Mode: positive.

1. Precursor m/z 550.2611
70.0655,16 <C4H8N+>;70.9124,6;72.0810,31 <C4H10N+>;86.0600,8 <C4H8NO+>;86.0967,32 <C5H12N+>;102.0547,7 <C4H8NO2+>;110.0598,11 <C6H8NO+>;116.0705,10 <C5H10NO2+>;128.0708,9 <C6H10NO2+>;146.0818,8 <C6H12NO3+>;187.1078,28 <C8H15N2O3+>;190.0602,8 <C9H8N3O2+>;217.0716,9;235.0828,90;241.1187,10;301.7596,8;304.1021,100;305.1063,15;322.1151,51 <C13H16N5O5+>;323.1166,9;389.1976,10;417.1874,47 <C19H25N6O5+>;435.1998,46;550.2591,13 <C24H36N7O8+ precursor>
Call: Likely formula C24H35N7O8 ([M+H]+, ion C24H36N7O8+). RT 109 s.

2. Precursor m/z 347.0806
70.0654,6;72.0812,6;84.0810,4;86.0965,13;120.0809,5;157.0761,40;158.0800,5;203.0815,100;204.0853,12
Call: Low-mass fragments fit 157.0761 C10H9N2+, 86.0965 C5H12N+, 72.0812 C4H10N+, 70.0654 C4H8N+. Candidate ion formulas, none certain: C15H15N4O4S+ (93% of fragment height). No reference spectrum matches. RT 110 s.

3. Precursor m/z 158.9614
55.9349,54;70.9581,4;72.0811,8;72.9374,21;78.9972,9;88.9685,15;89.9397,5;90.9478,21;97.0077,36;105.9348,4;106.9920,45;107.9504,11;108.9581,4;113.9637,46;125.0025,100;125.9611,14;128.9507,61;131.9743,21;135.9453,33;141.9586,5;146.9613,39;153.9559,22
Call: Reads as inorganic or metal-containing ion. RT 110 s.

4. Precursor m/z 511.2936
58.0656,5 <C3H8N+>;62.0340,3;70.0654,22 <C4H8N+>;71.0493,5 <C4H7O+>;72.0811,29 <C4H10N+>;84.0809,20 <C5H10N+>;86.0965,22 <C5H12N+>;92.0576,3;110.0714,7 <C5H8N3+>;112.1121,63 <C7H14N+>;129.1386,53 <C7H17N2+>;136.0750,6 <C8H10NO+>;155.1178,7 <C8H15N2O+>;366.1315,5;377.0754,4;437.2057,8 <C25H29N2O5+ loss of C3H10N2>;494.2683,6 <C28H36N3O5+ loss of NH3>;511.2909,100 <C28H39N4O5+ precursor>
Call: Ion formula probably C28H39N4O5+. RT 112 s.

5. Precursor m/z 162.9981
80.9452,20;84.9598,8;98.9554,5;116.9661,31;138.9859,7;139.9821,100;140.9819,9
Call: Reads as inorganic or metal-containing ion. RT 113 s.

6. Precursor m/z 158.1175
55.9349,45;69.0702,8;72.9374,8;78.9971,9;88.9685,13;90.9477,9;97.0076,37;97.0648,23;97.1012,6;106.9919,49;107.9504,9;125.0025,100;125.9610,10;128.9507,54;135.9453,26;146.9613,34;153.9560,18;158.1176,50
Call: Ion formula probably C8H16NO2+. The call may need more than this one scan. Some main peaks are unassigned, so the spectrum may be mixed. RT 114 s.

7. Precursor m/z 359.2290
72.0811,9 <C4H10N+>;86.0965,100 <C5H12N+>;87.0999,5;118.0862,5 <C5H12NO2+>;131.1179,18 <C6H15N2O+>;183.1129,8 <C9H15N2O2+>;225.1233,10 <C11H17N2O3+>;228.1342,16 <C10H18N3O3+>;229.1184,9 <C10H17N2O4+>;242.1499,24 <C11H20N3O3+>;246.1447,4 <C10H20N3O4+>
Call: [M+H]+ of C16H30N4O5; a weak lead is Ile-Gln-Val, CCC(C)C(N)C(=O)NC(CCC(N)=O)C(=O)NC(C(=O)O)C(C)C or something close to it. RT 115 s.
Chance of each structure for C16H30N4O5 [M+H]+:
0.38 Ile-Gln-Val, CCC(C)C(N)C(=O)NC(CCC(N)=O)C(=O)NC(C(=O)O)C(C)C
0.11 Leu-Gln-Val, CC(C)CC(N)C(=O)NC(CCC(N)=O)C(=O)NC(C(=O)O)C(C)C
0.51 not listed

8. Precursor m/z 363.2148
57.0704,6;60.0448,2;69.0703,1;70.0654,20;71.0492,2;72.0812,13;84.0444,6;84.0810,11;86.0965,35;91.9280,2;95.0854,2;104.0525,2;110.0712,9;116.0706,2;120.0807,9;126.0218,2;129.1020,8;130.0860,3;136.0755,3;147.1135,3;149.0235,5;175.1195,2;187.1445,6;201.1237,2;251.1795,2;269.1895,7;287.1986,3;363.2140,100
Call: Low-mass fragments fit 120.0807 C8H10N+, 116.0706 C5H10NO2+, 95.0854 C7H11+, 86.0965 C5H12N+, 84.0810 C5H10N+, 84.0444 C4H6NO+, 72.0812 C4H10N+, 70.0654 C4H8N+, 60.0448 C2H6NO+, 57.0704 C4H9+. Often a marker: 120.0807 (phenylalanine immonium), 86.0965 (leucine or isoleucine immonium), 84.0810 (lysine or pipecolate immonium); isomers are possible. Formula: undetermined. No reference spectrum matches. RT 116 s.

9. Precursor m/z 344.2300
70.0654,23;72.0811,51;74.0603,7;84.0808,21;86.0965,50;89.0598,100 <C4H9O2+>;110.0713,11;116.0708,9;120.0810,12;129.1021,12;130.0864,9;133.0859,63 <C6H13O3+>;147.1129,8;153.0660,9;177.1119,16 <C8H17O4+>;201.1237,4;214.1185,7;280.1285,19;307.0511,9;308.0443,10;327.2006,33 <C14H31O8+ loss of NH3>
Call: Ion formula probably C14H34NO8+. RT 118 s.

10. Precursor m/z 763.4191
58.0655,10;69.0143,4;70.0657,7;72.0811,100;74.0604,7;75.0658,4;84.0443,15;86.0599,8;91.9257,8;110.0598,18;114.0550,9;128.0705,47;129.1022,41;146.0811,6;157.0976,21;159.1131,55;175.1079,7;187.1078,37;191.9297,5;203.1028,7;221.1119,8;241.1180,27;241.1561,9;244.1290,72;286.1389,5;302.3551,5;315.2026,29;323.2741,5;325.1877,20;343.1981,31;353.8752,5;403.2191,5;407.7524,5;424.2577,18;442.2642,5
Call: Low-mass fragments fit 146.0811 C6H12NO3+, 114.0550 C5H8NO2+, 86.0599 C4H8NO+, 84.0443 C4H6NO+, 74.0604 C3H8NO+, 72.0811 C4H10N+, 70.0657 C4H8N+, 58.0655 C3H8N+. Often a marker: 84.0443 (glutamate or glutamine fragment); isomers are possible. Formula: undetermined. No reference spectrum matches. RT 119 s.

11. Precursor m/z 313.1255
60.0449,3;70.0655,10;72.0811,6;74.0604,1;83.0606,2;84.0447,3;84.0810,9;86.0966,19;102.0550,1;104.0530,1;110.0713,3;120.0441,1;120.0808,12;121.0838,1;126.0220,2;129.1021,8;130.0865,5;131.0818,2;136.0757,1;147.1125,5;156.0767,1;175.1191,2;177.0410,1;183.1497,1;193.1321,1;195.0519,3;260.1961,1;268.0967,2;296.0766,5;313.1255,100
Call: Low-mass fragments fit 147.1125 C6H15N2O2+, 120.0808 C8H10N+, 102.0550 C4H8NO2+, 86.0966 C5H12N+, 84.0810 C5H10N+, 84.0447 C4H6NO+, 83.0606 C4H7N2+, 72.0811 C4H10N+, 70.0655 C4H8N+, 60.0449 C2H6NO+. Often a marker: 120.0808 (phenylalanine immonium), 86.0966 (leucine or isoleucine immonium), 84.0810 (lysine or pipecolate immonium); isomers are possible. Candidate ion formulas, none certain: C11H17N6O5+ (91% of fragment height). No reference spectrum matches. RT 121 s.

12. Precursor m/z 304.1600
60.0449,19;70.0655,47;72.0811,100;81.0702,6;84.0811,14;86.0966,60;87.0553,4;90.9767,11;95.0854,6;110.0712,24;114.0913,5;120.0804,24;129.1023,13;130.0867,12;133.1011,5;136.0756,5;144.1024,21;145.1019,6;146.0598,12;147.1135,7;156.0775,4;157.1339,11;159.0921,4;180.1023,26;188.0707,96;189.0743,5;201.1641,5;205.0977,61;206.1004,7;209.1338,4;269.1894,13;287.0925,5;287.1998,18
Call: Low-mass fragments fit 145.1019 C11H13+, 95.0854 C7H11+, 86.0966 C5H12N+, 84.0811 C5H10N+, 81.0702 C6H9+, 72.0811 C4H10N+, 70.0655 C4H8N+, 60.0449 C2H6NO+. Often a marker: 86.0966 (leucine or isoleucine immonium), 70.0655 (proline immonium); isomers are possible. Formula: undetermined. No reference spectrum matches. RT 123 s.

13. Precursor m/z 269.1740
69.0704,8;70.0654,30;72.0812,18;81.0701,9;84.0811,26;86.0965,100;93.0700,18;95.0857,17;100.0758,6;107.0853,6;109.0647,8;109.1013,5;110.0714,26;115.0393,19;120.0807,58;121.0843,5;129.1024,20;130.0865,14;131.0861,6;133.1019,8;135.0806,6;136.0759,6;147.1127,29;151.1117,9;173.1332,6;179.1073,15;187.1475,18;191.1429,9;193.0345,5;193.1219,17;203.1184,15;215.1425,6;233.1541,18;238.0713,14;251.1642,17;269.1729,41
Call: Mass differences fit H2O to 251.1642, 2 H2O to 233.1541. Low-mass fragments fit 147.1127 C6H15N2O2+, 133.1019 C10H13+, 120.0807 C8H10N+, 115.0393 C5H7O3+, 109.1013 C8H13+, 107.0853 C8H11+, 95.0857 C7H11+, 93.0700 C7H9+, 86.0965 C5H12N+, 84.0811 C5H10N+, 81.0701 C6H9+, 72.0812 C4H10N+, 70.0654 C4H8N+, 69.0704 C5H9+. Often a marker: 120.0807 (phenylalanine immonium), 86.0965 (leucine or isoleucine immonium), 84.0811 (lysine or pipecolate immonium); isomers are possible. Formula: undetermined. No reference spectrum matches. RT 124 s.

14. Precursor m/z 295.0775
58.9955,11 <C2H3S+>;84.0810,4 <C5H10N+>;86.0966,5 <C5H12N+>;86.9901,10 <C3H3OS+>;108.0114,30 <C2H6NO2S+>;124.0394,10 <C6H6NO2+>;126.0220,46 <C2H8NO3S+>;142.0686,21 <C7H12NS+>;193.9941,7 <C5H8NO3S2+>;212.0047,68 <C5H10NO4S2+ loss of C5H9N>;213.0077,5;295.0776,100 <C10H19N2O4S2+ precursor>
Call: Likely formula C10H18N2O4S2 ([M+H]+, ion C10H19N2O4S2+). Likely class: Carboxylic acids and derivatives. RT 124 s.
Chance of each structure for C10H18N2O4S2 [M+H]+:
0.48 CCC(C)C1=NC(C(=O)NCCS(=O)(=O)O)CS1
0.52 not listed

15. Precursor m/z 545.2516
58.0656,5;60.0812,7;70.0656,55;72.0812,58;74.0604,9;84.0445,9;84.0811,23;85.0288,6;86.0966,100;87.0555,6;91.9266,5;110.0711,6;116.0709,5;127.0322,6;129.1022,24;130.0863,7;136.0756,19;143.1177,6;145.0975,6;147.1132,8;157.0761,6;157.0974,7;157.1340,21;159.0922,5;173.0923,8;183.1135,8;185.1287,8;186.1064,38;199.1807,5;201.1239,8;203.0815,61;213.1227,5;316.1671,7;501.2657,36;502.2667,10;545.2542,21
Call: Low-mass fragments fit 157.0761 C10H9N2+, 116.0709 C5H10NO2+, 87.0555 C3H7N2O+, 86.0966 C5H12N+, 85.0288 C4H5O2+, 84.0811 C5H10N+, 84.0445 C4H6NO+, 74.0604 C3H8NO+, 72.0812 C4H10N+, 70.0656 C4H8N+, 60.0812 C3H10N+. Often a marker: 86.0966 (leucine or isoleucine immonium), 84.0811 (lysine or pipecolate immonium), 70.0656 (proline immonium); isomers are possible. Formula: undetermined. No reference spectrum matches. RT 125 s.

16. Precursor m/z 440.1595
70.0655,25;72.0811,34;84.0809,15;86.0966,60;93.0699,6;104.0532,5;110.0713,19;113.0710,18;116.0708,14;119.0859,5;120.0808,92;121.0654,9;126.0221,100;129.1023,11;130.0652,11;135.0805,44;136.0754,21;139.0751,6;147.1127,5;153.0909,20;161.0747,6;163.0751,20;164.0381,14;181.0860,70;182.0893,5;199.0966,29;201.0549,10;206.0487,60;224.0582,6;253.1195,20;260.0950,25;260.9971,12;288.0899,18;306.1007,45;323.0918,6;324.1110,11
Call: Mass differences fit C6H12O6 to 260.0950. Low-mass fragments fit 147.1127 C6H15N2O2+, 130.0652 C9H8N+, 121.0654 C8H9O+, 120.0808 C8H10N+, 116.0708 C5H10NO2+, 113.0710 C5H9N2O+, 93.0699 C7H9+, 86.0966 C5H12N+, 84.0809 C5H10N+, 72.0811 C4H10N+, 70.0655 C4H8N+. Often a marker: 120.0808 (phenylalanine immonium), 86.0966 (leucine or isoleucine immonium), 84.0809 (lysine or pipecolate immonium); isomers are possible. Candidate ion formulas, none certain: C26H22N3O4+ (100% of fragment height). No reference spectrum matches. RT 126 s.

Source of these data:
Species: Mus musculus
Acquired on: Q Exactive
Study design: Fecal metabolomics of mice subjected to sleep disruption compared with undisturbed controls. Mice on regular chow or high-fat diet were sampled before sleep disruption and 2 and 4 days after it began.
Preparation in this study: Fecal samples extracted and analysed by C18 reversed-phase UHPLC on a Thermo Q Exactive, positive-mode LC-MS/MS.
This injection: medium: high-fat diet; time: day 4 of sleep disruption; material: feces; latitude and longitude as deposited: 42.06 N, 87.67 W; method: C18 RP UHPLC, Q Exactive, positive mode; strain: C57BL/6N; treatment: control (no sleep disruption)
Dataset: ONR MouseStudy
Keywords: Sleep Disruption
